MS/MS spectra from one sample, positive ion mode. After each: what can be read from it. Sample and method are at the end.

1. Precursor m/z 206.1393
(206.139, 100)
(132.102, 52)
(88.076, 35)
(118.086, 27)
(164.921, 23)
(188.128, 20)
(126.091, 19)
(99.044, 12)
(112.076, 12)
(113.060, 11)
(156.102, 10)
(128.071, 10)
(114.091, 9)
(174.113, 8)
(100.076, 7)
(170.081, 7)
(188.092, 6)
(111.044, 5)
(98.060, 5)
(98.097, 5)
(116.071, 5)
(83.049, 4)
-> Ion C9H20NO4+, likely [M+H]+ of C9H19NO4; structure open. Elutes at 42 s.
Fragment ions: 83.049 C5H7O+ | 88.076 C4H10NO+ | 98.060 C5H8NO+ | 98.097 C6H12N+ | 99.044 C5H7O2+ | 100.076 C5H10NO+ | 111.044 C6H7O2+ loss of C3H13NO2 | 112.076 C6H10NO+ loss of C3H10O3 | 113.060 C6H9O2+ loss of C3H11NO2 | 114.091 C6H12NO+ loss of C3H8O3 | 116.071 C5H10NO2+ loss of C4H10O2 | 118.086 C5H12NO2+ loss of C4H8O2 | 126.091 C7H12NO+ loss of C2H8O3 | 128.071 C6H10NO2+ loss of C3H10O2 | 132.102 C6H14NO2+ loss of C3H6O2 | 156.102 C8H14NO2+ loss of CH6O2 | 174.113 C8H16NO3+ loss of CH4O | 188.128 C9H18NO3+ loss of H2O | 206.139 C9H20NO4+ (precursor)

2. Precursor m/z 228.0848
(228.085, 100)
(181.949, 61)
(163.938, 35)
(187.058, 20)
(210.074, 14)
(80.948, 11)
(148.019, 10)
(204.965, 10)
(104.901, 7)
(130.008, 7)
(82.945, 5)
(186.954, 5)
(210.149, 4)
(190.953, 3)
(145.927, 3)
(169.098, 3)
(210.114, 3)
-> Tentative composition C8H15NNaO5+. This scan alone may not settle the call. Elutes at 42 s.

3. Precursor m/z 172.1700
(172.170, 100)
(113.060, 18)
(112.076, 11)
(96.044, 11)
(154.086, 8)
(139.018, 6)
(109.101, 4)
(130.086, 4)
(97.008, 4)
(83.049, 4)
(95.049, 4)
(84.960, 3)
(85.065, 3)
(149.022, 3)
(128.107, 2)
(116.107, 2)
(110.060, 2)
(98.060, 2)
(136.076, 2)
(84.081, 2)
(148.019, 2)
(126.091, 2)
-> Tentative composition C10H22NO+. Elutes at 43 s.

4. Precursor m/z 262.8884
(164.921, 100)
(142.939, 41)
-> Likely inorganic or metal-containing ion. Elutes at 44 s.

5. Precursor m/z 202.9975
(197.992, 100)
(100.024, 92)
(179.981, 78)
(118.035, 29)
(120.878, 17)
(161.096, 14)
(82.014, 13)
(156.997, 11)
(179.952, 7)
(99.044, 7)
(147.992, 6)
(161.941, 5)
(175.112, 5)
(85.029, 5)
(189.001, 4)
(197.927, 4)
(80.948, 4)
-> Probably not a sample metabolite as such: magnesium adduct ion, MgC4H7N2O4S+. Elutes at 45 s.

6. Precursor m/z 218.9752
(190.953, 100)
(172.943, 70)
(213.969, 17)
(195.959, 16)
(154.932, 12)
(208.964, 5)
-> Likely inorganic or metal-containing ion. Elutes at 46 s.

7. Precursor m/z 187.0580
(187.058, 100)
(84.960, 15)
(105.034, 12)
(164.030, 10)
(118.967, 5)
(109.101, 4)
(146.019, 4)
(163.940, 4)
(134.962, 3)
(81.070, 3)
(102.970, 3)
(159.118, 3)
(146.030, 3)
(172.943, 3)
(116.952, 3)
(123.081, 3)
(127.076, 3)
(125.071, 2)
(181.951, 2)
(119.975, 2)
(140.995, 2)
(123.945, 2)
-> Tentative composition C6H12NaO5+. This scan alone may not settle the call. Elutes at 50 s.

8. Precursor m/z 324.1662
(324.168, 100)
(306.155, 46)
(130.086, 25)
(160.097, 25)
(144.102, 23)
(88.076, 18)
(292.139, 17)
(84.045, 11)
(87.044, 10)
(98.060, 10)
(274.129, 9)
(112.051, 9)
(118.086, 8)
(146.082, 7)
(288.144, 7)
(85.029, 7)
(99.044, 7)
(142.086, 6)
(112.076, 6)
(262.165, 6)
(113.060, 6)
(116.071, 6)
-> Neutral losses: H2O to 306.155, CH4O to 292.139, 2 H2O to 288.144, C6H12O6 to 144.102. Formula candidates: C13H26NO8+ (96% of fragment height). Under C13H26NO8+: main product ions: 306.155 C13H24NO7+, 292.139 C12H22NO7+, 288.144 C13H22NO6+, 274.129 C12H20NO6+, 262.165 C12H24NO5+, 160.097 C7H14NO3+, 146.082 C6H12NO3+, 144.102 C7H14NO2+, 142.086 C7H12NO2+, 130.086 C6H12NO2+, 118.086 C5H12NO2+, 116.071 C5H10NO2+, 113.060 C6H9O2+, 112.076 C6H10NO+, 99.044 C5H7O2+, 98.060 C5H8NO+, 88.076 C4H10NO+, 87.044 C4H7O2+, 85.029 C4H5O2+, 84.045 C4H6NO+. Elutes at 52 s.

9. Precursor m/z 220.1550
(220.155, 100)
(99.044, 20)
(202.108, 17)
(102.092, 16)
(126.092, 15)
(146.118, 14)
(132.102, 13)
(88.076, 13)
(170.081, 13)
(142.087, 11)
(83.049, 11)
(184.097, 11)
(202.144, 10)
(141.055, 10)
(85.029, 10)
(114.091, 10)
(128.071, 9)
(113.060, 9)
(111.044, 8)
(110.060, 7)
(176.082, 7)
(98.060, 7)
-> Ion C10H22NO4+, likely [M+H]+ of C10H21NO4; structure open. Elutes at 53 s.
Fragment ions: 83.049 C5H7O+ | 85.029 C4H5O2+ | 88.076 C4H10NO+ | 98.060 C5H8NO+ | 99.044 C5H7O2+ | 102.092 C5H12NO+ | 110.060 C6H8NO+ | 111.044 C6H7O2+ | 113.060 C6H9O2+ | 114.091 C6H12NO+ | 126.092 C7H12NO+ loss of C3H10O3 | 132.102 C6H14NO2+ loss of C4H8O2 | 142.087 C7H12NO2+ loss of C3H10O2 | 146.118 C7H16NO2+ loss of C3H6O2 | 202.144 C10H20NO3+ loss of H2O | 220.155 C10H22NO4+ (precursor)

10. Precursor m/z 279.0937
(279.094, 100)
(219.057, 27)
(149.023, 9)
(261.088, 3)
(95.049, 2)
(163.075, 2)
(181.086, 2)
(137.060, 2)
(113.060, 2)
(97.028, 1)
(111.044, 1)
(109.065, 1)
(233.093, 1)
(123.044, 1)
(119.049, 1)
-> Tentative composition C18H16OP+. Elutes at 55 s.

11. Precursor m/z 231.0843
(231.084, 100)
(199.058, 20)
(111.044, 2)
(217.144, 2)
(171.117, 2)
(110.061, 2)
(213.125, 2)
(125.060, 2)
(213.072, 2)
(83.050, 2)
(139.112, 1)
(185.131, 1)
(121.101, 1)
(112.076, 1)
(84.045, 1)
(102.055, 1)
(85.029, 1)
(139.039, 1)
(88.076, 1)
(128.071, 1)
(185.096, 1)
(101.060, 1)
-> Ion C8H16NaO6+, likely [M+Na]+ of C8H16O6; structure open. This scan alone may not settle the call. Elutes at 57 s.
Fragment ions: 83.050 C5H7O+ | 85.029 C4H5O2+ | 101.060 C5H9O2+ | 111.044 C6H7O2+ | 125.060 C7H9O2+ | 139.039 C7H7O3+ loss of CH9NaO3 | 199.058 C7H12NaO5+ loss of CH4O | 231.084 C8H16NaO6+ (precursor)

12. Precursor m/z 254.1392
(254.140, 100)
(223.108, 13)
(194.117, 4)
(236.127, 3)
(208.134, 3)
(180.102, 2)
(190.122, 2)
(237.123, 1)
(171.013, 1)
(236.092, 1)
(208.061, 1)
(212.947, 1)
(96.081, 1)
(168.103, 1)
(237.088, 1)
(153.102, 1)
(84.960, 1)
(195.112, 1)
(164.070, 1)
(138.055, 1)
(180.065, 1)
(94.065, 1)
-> Tentative composition C13H20NO4+. This scan alone may not settle the call. Elutes at 59 s.

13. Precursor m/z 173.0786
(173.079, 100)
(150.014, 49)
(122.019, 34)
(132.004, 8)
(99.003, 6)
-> Tentative composition C6H14NaO4+. This scan alone may not settle the call. Elutes at 60 s.

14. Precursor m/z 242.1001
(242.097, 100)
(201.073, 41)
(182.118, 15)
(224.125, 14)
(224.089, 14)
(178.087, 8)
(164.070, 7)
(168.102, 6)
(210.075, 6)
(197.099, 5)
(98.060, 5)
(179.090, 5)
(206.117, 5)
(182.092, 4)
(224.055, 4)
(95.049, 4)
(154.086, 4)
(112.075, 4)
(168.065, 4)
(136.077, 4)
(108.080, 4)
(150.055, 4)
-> Neutral losses: H2O to 224.089, CH4O to 210.075. By mass alone: 168.065 C8H10NO3+, 112.075 C6H10NO+, 108.080 C7H10N+, 98.060 C5H8NO+. Elutes at 60 s.

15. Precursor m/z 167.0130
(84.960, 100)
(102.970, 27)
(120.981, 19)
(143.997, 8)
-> Likely inorganic or metal-containing ion. Elutes at 61 s.

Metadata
Source given for the study: environmental samples
MS platform: Q Exactive
Material: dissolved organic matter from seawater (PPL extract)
Extract: solid phase extraction (PPL), methanol
Method: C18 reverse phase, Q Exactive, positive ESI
Study: Lab ETNP 2017 and 2018
Tags: DOM, marine metabolomes
